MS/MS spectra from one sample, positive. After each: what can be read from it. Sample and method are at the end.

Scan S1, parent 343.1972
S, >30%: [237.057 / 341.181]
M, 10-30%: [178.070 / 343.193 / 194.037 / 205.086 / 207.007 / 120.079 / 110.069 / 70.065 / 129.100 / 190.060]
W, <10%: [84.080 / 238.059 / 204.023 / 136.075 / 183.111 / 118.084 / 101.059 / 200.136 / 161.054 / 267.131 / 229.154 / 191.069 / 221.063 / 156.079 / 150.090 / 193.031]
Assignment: Ion formula probably C15H27N4O5+. This spectrum alone may not be enough to confirm it. It comes off at 83 s.

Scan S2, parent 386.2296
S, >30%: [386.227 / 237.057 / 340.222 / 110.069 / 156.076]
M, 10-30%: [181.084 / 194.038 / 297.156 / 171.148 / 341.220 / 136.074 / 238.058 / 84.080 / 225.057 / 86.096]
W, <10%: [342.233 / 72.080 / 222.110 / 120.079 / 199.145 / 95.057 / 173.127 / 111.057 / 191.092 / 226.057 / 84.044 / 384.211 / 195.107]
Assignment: Neutral losses: CH2O2 to 340.222. Ion formula probably C18H32N3O6+. This scan alone may not settle the call. It comes off at 98 s.

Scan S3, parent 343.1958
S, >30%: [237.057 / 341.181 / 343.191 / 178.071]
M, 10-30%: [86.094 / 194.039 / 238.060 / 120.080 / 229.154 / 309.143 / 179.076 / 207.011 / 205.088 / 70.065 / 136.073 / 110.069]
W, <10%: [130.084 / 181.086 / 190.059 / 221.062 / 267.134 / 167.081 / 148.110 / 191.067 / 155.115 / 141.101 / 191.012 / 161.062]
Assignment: Ion formula probably C15H27N4O5+. This scan alone may not settle the call. It comes off at 85 s.

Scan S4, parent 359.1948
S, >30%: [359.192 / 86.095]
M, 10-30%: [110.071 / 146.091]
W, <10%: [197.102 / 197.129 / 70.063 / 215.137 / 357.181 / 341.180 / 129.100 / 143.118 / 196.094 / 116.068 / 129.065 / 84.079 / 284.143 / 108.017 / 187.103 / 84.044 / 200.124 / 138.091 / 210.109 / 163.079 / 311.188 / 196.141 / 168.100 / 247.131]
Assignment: Neutral losses: H2O to 341.180, CH4S to 311.188. By mass alone: 138.091 C8H12NO+, 86.095 C5H12N+, 84.079 C5H10N+, 84.044 C4H6NO+, 70.063 C4H8N+. Often a marker: 86.095 (leucine or isoleucine immonium), 84.079 (lysine or pipecolate immonium), 84.044 (glutamate or glutamine fragment); isomers are possible. Formula: undetermined. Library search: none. It comes off at 93 s.

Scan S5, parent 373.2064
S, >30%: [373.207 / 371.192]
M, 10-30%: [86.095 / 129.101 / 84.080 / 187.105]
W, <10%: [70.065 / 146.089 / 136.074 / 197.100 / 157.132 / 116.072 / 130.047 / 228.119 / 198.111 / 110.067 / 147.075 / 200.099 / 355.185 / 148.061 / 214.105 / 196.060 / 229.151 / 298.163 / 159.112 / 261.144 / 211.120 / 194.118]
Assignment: C16H29N4O6+; most likely C16H28N4O6 as [M+H]+. No structure assigned. This scan alone may not settle the call. It comes off at 100 s.

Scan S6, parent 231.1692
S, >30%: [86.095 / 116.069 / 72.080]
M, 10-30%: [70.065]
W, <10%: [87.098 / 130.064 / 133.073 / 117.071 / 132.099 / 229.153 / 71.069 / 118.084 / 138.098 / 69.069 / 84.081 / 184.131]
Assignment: Fragments: 116.069 C5H10NO2+, 86.095 C5H12N+, 72.080 C4H10N+, 70.065 C4H8N+. [M+H]+ of C11H22N2O3; a weak lead is H-Ile-Val-OH, CCC(C)C(N)C(=O)NC(C(=O)O)C(C)C or something close to it. It comes off at 57 s.
Structure candidates for C11H22N2O3 [M+H]+, most likely first: H-Ile-Val-OH, CCC(C)C(N)C(=O)NC(C(=O)O)C(C)C (0.11); Leucylvaline, CC(C)CC(N)C(=O)NC(C(=O)O)C(C)C (0.09); not listed (0.80)

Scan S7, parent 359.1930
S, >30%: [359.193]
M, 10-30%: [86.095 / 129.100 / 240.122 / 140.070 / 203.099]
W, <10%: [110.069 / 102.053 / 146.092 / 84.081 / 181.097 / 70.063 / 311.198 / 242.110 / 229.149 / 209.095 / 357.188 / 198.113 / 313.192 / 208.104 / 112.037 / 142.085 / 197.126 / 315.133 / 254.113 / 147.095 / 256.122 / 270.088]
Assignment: By mass alone: 102.053 C4H8NO2+, 86.095 C5H12N+, 84.081 C5H10N+, 70.063 C4H8N+. Often a marker: 86.095 (leucine or isoleucine immonium), 84.081 (lysine or pipecolate immonium), 70.063 (proline immonium); isomers are possible. Formula: undetermined. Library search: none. It comes off at 75 s.

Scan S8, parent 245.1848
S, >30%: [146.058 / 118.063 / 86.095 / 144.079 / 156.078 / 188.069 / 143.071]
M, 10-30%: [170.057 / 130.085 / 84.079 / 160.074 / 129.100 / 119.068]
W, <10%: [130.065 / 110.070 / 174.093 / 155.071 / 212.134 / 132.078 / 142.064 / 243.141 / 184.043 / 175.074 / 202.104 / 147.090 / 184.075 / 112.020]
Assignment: The ion is C12H25N2O3+. This scan alone may not settle the call. It comes off at 94 s.

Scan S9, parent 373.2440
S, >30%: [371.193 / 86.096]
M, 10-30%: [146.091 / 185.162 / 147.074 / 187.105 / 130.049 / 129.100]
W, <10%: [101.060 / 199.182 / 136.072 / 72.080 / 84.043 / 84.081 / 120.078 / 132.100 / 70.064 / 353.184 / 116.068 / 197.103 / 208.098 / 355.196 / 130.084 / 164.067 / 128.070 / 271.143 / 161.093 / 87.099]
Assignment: Fragments: 146.091 C5H12N3O2+, 86.096 C5H12N+. Ion formula probably C17H33N4O5+. It comes off at 80 s.

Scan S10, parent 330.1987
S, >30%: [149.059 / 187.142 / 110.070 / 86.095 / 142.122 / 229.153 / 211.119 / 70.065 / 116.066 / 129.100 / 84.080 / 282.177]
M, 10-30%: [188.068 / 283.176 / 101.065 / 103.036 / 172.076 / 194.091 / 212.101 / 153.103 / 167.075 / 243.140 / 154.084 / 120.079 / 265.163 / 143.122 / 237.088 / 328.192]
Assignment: C15H28N3O5+; most likely C15H27N3O5 as [M+H]+. No structure assigned. This scan alone may not settle the call. It comes off at 100 s.

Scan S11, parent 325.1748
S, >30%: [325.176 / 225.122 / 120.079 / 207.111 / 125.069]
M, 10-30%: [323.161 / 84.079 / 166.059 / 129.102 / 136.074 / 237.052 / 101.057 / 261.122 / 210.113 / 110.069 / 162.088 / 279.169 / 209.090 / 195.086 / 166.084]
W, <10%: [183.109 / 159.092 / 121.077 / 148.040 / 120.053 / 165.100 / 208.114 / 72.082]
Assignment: Tentative formulas, best first: C16H25N2O5+, score 0.86. If right, neutral C16H24N2O5, [M+H]+. Under C16H25N2O5+: fragments: 225.122 C11H17N2O3+, 207.111 C11H15N2O2+, 125.069 C6H9N2O+, 120.079 C8H10N+. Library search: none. It comes off at 67 s.

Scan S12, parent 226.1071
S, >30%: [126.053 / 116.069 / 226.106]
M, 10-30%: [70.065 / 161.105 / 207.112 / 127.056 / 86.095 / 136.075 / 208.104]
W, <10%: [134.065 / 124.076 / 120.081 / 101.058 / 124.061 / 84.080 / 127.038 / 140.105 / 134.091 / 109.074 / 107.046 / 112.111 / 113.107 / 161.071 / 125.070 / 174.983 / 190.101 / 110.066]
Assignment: C11H16NO4+; most likely C11H15NO4 as [M+H]+. No structure assigned. It comes off at 72 s.

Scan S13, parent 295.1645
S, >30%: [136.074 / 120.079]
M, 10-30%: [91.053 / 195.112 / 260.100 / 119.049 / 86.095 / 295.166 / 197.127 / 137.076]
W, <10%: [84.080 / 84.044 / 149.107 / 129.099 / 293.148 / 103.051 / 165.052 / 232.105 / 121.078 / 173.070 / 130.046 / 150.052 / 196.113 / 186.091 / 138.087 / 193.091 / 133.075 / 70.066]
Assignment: Fragments: 136.074 C8H10NO+, 120.079 C8H10N+, 91.053 C7H7+. [M+H]+ of C15H22N2O4; probably H-Tyr-Leu-OH, CC(C)CC(NC(=O)C(N)Cc1ccc(O)cc1)C(=O)O or a near isomer. It comes off at 79 s.

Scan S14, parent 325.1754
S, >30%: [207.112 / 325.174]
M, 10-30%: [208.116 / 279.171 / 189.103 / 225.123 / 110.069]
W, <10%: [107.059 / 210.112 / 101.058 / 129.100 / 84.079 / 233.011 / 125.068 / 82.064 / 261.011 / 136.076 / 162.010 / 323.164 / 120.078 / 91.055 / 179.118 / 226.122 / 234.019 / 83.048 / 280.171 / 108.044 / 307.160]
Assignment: Ion formula probably C16H25N2O5+. This scan alone may not settle the call. It comes off at 102 s.

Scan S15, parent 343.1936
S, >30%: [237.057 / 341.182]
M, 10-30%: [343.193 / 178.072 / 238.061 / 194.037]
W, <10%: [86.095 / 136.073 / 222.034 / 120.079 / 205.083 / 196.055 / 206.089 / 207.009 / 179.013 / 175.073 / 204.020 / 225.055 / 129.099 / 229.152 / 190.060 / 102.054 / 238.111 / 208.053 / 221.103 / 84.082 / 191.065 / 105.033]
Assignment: By mass alone: 102.054 C4H8NO2+, 86.095 C5H12N+. Formula: undetermined. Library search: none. It comes off at 80 s.

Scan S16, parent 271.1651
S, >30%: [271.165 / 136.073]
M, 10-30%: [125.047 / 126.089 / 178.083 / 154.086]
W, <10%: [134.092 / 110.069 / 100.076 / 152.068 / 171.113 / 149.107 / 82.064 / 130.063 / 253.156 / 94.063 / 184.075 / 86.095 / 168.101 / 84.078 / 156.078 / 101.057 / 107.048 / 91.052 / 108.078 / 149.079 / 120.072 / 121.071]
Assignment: C13H23N2O4+; most likely C13H22N2O4 as [M+H]+. No structure assigned. This scan alone may not settle the call. It comes off at 96 s.

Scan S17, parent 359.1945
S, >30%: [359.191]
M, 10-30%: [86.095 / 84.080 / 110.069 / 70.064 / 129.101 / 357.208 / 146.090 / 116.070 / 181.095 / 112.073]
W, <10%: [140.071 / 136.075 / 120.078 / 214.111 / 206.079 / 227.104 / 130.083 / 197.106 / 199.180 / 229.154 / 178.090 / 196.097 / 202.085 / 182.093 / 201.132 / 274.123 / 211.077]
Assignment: By mass alone: 146.090 C5H12N3O2+, 116.070 C5H10NO2+, 86.095 C5H12N+, 84.080 C5H10N+, 70.064 C4H8N+. Often a marker: 86.095 (leucine or isoleucine immonium), 84.080 (lysine or pipecolate immonium), 70.064 (proline immonium); isomers are possible. Formula: undetermined. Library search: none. It comes off at 94 s.

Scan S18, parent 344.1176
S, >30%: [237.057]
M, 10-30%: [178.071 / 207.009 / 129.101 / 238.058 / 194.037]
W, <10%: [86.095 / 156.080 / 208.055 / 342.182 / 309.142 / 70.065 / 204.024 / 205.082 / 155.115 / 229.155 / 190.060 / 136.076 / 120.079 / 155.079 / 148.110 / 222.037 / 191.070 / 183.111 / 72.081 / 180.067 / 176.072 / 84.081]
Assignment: By mass alone: 156.080 C11H10N+, 148.110 C10H14N+, 136.076 C8H10NO+, 120.079 C8H10N+, 86.095 C5H12N+, 70.065 C4H8N+. Formula: undetermined. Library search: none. It comes off at 84 s.

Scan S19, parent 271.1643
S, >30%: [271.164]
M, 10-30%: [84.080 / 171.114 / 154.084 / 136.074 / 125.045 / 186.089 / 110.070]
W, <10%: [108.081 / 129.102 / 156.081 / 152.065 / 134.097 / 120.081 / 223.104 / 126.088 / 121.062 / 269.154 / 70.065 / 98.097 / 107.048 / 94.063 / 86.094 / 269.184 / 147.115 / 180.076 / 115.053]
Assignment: Ion formula probably C13H23N2O4+. This scan alone may not settle the call. It comes off at 92 s.

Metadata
Organism: Homo sapiens
Mass spectrometer: maXis
Study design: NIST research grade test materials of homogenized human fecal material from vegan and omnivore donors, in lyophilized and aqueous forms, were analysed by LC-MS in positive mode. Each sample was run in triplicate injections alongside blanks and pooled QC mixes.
Method: positive polarity, maXis Q-TOF
Material: homogenized human fecal material
Data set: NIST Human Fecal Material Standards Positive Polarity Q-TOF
